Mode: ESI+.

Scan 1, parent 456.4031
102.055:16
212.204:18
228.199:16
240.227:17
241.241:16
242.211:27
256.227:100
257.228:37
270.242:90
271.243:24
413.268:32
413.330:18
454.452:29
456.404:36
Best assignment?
Small ions: 102.055 C4H8NO2+. Tentative formulas, best first: C27H54NO4+ 0.10. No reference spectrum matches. Retention 8.7 min.

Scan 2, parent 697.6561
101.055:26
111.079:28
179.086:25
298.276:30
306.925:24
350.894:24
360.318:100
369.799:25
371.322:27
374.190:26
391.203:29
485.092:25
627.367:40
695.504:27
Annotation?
Tentative composition C44H86N2NaO2+. Another ion of the same compound would help confirm this. Much of the strong signal is not assigned to this ion. Retention 8.7 min.

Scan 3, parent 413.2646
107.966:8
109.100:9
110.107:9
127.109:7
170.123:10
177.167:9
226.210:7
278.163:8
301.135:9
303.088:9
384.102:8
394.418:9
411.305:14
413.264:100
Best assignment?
Composition C24H38NaO4+; not identified further. A better scan would help confirm this. Retention 8.7 min.

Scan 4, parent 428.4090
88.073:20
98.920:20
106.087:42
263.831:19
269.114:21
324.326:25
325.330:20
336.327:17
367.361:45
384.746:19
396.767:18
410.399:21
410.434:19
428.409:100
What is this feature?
Tentative composition C26H54NO3+. Much of the strong signal is not assigned to this ion. Retention 8.9 min.

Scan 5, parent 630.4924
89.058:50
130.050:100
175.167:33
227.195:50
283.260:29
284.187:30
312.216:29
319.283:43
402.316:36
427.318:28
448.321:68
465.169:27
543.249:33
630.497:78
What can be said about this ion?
Small ions: 130.050 C5H8NO3+. No confident formula. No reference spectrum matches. Retention 8.9 min.

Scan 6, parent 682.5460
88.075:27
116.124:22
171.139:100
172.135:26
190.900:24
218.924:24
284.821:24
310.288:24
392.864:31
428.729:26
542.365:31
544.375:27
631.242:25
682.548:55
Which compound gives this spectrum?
Small ions: 172.135 C9H18NO2+, 88.075 C4H10NO+. No confident formula. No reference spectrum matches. Retention 8.9 min.

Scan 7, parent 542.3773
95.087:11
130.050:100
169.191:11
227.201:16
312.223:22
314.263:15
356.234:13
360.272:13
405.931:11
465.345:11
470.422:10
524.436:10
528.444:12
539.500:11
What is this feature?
Small ions: 130.050 C5H8NO3+. No confident formula. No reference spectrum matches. Retention 8.9 min.

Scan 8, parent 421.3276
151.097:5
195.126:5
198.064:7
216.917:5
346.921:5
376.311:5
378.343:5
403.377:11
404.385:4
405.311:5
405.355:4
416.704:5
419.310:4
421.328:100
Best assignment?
Tentative composition C24H46NaO4+. Another ion of the same compound would help confirm this. Retention 8.9 min.

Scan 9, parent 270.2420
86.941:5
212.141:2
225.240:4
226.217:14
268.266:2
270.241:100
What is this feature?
C16H32NO2+; most likely C16H31NO2 as [M+H]+. No structure assigned. Retention 9.0 min.
Assigned peaks: 270.241 = precursor; 226.217 = C14H28NO+ loss of C2H4O

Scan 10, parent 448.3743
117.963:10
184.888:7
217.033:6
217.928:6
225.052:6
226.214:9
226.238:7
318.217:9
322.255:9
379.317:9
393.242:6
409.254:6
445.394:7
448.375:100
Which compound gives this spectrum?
Tentative composition C26H51NNaO3+. Another ion of the same compound would help confirm this. Retention 9.0 min.

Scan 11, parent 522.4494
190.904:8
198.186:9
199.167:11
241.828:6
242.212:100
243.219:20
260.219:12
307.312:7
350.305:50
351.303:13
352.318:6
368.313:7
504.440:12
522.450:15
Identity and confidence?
Precursor loses H2O to 504.440. Tentative formulas, best first: C32H60NO4+ 0.79. The first would be C32H59NO4 as [M+H]+. Under C32H60NO4+: assigned ions: 504.440 C32H58NO3+, 368.313 C22H42NO3+, 352.318 C22H42NO2+, 350.305 C22H40NO2+, 242.212 C14H28NO2+, 199.167 C12H23O2+, 198.186 C12H24NO+. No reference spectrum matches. Retention 9.1 min.

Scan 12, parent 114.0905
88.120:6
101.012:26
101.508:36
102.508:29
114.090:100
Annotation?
Composition C6H12NO+; not identified further. A better scan would help confirm this. Retention 9.2 min.

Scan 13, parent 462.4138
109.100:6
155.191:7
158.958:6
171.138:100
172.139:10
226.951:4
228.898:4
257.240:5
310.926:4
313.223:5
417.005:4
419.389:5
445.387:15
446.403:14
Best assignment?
Precursor loses NH3 to 445.387. Tentative formulas, best first: C26H56NO5+ 0.31. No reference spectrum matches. Retention 9.2 min.

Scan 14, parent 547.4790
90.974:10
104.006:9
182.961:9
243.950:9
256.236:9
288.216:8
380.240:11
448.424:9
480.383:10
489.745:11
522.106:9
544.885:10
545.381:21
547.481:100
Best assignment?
Tentative composition C32H64N2NaO3+. Another ion of the same compound would help confirm this. Retention 9.3 min.

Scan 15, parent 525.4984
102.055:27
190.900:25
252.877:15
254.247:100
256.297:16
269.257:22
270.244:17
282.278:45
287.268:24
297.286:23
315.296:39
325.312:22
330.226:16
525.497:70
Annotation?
Tentative composition C32H65N2O3+. A better scan would help confirm this. Retention 9.3 min.

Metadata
Species named by the depositors: Homo sapiens
MS platform: maXis
Preparation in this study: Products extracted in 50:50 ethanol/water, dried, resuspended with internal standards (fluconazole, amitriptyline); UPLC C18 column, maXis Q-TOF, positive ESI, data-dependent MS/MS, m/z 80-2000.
Method: UPLC-Q-TOF maXis positive mode
Material: personal beauty product
Dataset: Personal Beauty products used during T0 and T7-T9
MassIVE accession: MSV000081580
